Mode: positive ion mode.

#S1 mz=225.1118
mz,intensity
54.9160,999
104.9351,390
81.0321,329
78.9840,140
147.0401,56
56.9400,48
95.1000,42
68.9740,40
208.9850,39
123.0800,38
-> The ion is C12H17O4+. A better scan would help confirm this. It comes off at 51.4 min.

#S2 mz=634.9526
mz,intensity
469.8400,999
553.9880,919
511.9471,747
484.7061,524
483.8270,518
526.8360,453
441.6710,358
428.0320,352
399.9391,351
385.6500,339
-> Reads as inorganic or metal-containing ion. It comes off at 51.4 min.

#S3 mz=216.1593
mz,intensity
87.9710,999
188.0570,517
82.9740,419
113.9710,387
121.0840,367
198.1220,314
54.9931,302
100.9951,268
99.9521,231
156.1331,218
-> Tentative composition C11H22NO3+. Much of the strong signal is not assigned to this ion. It comes off at 51.4 min.

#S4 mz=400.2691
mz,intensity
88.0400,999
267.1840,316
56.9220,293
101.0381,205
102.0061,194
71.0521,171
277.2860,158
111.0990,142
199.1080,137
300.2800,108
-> Tentative composition C21H38NO6+. It comes off at 51.4 min.

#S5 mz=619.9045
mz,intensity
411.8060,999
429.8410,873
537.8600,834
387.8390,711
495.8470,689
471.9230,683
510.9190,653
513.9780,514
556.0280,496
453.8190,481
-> Reads as inorganic or metal-containing ion. It comes off at 51.4 min.

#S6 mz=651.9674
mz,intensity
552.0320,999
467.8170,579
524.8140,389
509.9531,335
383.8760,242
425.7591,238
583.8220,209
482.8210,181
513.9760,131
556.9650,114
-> Reads as inorganic or metal-containing ion. It comes off at 51.4 min.

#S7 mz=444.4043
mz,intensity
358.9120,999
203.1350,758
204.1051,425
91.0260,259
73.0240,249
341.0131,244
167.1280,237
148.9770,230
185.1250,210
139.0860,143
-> The ion is C26H54NO4+. A better scan would help confirm this. Much of the strong signal is not assigned to this ion. It comes off at 51.4 min.

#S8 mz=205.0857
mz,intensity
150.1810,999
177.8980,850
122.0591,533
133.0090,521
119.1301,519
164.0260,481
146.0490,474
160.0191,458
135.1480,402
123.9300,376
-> Unknown. It comes off at 51.4 min.

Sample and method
Species: Homo sapiens
Mass spectrometer: Orbitrap Eclipse
Material: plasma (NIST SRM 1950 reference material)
Method: MS/MS in quadrupole linear ion trap
Dataset: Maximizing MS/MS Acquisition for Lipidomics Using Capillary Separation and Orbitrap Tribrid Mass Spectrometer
Tags: lipidomics, nanoLC, tribrid instrument
